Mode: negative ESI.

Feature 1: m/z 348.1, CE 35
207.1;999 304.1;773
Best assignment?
Tentatively Ampicillin, CC1(C)SC2C(NC(=O)C(N)c3ccccc3)C(=O)N2C1C(=O)O or a related isomer (C16H19N3O4S, [M-H]-). A better scan would help confirm this. (p = 0.68). tR 1676 s.
Chance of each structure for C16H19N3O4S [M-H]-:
- Ampicillin, CC1(C)SC2C(NC(=O)C(N)c3ccccc3)C(=O)N2C1C(=O)O (68%)
- Penicillin T, CC1(C)SC2C(NC(=O)Cc3ccc(N)cc3)C(=O)N2C1C(=O)O (3%)
- none of these (29%)

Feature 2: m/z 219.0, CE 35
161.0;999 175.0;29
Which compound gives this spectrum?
The ion is C8H5Cl2O3-. A better scan would help confirm this. tR 1677 s.

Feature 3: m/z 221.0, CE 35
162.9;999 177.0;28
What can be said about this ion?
Tentative composition C8H5Cl2O3-. What was isolated is the M+2 isotope of that ion. tR 1677 s.

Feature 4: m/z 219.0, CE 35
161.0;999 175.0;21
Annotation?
The ion is C8H5Cl2O3-. A better scan would help confirm this. tR 1678 s.

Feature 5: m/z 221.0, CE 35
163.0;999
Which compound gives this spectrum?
The ion is C8H5Cl2O3-. What was isolated is the M+2 isotope of that ion. tR 1679 s.

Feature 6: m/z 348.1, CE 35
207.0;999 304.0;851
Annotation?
Tentatively Ampicillin, CC1(C)SC2C(NC(=O)C(N)c3ccccc3)C(=O)N2C1C(=O)O or a related isomer (C16H19N3O4S, [M-H]-). A better scan would help confirm this. (p = 0.68). tR 1680 s.
Chance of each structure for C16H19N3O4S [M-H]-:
- Ampicillin, CC1(C)SC2C(NC(=O)C(N)c3ccccc3)C(=O)N2C1C(=O)O (68%)
- Penicillin T, CC1(C)SC2C(NC(=O)Cc3ccc(N)cc3)C(=O)N2C1C(=O)O (3%)
- none of these (29%)

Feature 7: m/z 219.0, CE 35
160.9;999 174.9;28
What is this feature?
Tentative composition C8H5Cl2O3-. A better scan would help confirm this. tR 1680 s.

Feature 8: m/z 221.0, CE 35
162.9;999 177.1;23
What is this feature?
Tentatively 2,4-Dichlorophenoxyacetic acid, O=C(O)COc1ccc(Cl)cc1Cl (C8H6Cl2O3, [M-H]-). Class: Benzene and substituted derivatives. What was isolated is the M+2 isotope of that ion. (p = 0.68). tR 1680 s.

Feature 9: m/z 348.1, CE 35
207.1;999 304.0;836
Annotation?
Tentative composition C16H18N3O4S-. A better scan would help confirm this. tR 1682 s.

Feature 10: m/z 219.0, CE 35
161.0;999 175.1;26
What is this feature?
Tentative composition C8H5Cl2O3-. A better scan would help confirm this. tR 1682 s.

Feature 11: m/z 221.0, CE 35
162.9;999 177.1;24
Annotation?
The ion is C8H5Cl2O3-. What was isolated is the M+2 isotope of that ion. tR 1682 s.

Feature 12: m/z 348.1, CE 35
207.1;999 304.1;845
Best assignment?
Tentative composition C16H18N3O4S-. A better scan would help confirm this. tR 1683 s.

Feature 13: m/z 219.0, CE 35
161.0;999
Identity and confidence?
Tentative composition C8H5Cl2O3-. A better scan would help confirm this. tR 1684 s.

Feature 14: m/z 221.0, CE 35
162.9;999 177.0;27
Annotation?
Tentative composition C8H5Cl2O3-. What was isolated is the M+2 isotope of that ion. tR 1684 s.

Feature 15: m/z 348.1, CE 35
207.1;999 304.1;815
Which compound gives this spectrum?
Tentative composition C16H18N3O4S-. A better scan would help confirm this. tR 1685 s.

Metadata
Listed for the study as a whole: Jatropha curcas, blank sample
Mass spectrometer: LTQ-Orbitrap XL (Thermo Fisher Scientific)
Sample metadata: organism: Jatropha curcas; dev stage: stage 1 (female flower-buds); isolate: KDRI2022_SE15_JC0001
Title: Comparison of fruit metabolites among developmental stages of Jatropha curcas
